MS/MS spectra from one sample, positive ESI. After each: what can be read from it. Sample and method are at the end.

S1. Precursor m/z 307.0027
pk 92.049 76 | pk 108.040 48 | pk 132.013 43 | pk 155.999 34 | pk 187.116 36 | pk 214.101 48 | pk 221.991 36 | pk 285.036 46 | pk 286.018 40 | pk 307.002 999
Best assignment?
[M+Na]+ of C10H9ClN4O2S; a weak lead is Sulfaclozine, Nc1ccc(S(=O)(=O)Nc2cncc(Cl)n2)cc1 or something close to it. Observed at 2.6 min.

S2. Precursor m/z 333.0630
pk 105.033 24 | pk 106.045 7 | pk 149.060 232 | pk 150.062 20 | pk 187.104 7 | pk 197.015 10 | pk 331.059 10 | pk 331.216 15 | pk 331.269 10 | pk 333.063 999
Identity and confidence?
[M+Na]+ of C12H14N4O4S, probably Sulfadimethoxine, COc1cc(NS(=O)(=O)c2ccc(N)cc2)nc(OC)n1. Class: Benzene and substituted derivatives. Another ion of the same compound would help confirm this. Observed at 3.3 min.
Assigned peaks: 333.063 C12H14N4NaO4S+ precursor | 197.015 C9H6N2NaS+ | 149.060 C9H9O2+ | 105.033 C7H5O+

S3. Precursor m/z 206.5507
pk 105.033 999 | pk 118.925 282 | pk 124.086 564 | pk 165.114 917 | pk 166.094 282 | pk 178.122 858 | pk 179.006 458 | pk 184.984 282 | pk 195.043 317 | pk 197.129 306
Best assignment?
No confident match or formula. Observed at 3.2 min.

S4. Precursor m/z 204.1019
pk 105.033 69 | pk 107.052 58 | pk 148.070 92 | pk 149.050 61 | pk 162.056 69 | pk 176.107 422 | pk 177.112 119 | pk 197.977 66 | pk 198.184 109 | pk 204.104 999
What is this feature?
Candidate ion formulas, none certain: C12H14NO2+ (25% of fragment height). Precursor loses CO to 176.107. Observed at 0.9 min.

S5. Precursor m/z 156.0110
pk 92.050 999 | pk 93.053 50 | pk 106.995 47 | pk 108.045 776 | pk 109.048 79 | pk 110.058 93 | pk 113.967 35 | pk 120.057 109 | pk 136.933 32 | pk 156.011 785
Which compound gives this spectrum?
[M+H-H2O]+ of C6H7NO3S, probably Sulfanilic acid, Nc1ccc(S(=O)(=O)O)cc1. Observed at 2.2 min.
Assigned peaks: 156.011 C6H6NO2S+ precursor | 108.045 C6H6NO+ | 92.050 C6H6N+
Possible structures for C6H7NO3S [M+H-H2O]+ (probability): Sulfanilic acid, Nc1ccc(S(=O)(=O)O)cc1 0.86 | other 0.14

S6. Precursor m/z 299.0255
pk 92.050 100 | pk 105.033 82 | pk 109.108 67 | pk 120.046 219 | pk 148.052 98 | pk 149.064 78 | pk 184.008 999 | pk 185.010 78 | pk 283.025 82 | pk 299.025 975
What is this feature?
Tentative composition C10H11N4O3S2+. This scan alone may not settle the call. Observed at 2.5 min.

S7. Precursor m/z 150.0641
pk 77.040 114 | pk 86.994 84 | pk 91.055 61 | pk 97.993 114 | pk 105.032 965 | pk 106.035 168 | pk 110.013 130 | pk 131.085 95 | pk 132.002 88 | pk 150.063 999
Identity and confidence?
Unassigned. Observed at 2.8 min.

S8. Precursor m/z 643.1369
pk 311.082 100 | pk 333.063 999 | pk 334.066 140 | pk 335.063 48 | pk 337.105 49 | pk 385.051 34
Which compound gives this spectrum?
Tentative composition C24H28N8NaO8S2+. Observed at 3.3 min.

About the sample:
Mass spectrometer: maXis
Study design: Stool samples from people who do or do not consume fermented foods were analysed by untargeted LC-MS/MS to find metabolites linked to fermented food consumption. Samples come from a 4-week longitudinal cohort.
Run type: pooled QC
Data set: Danone fermentation study
Repository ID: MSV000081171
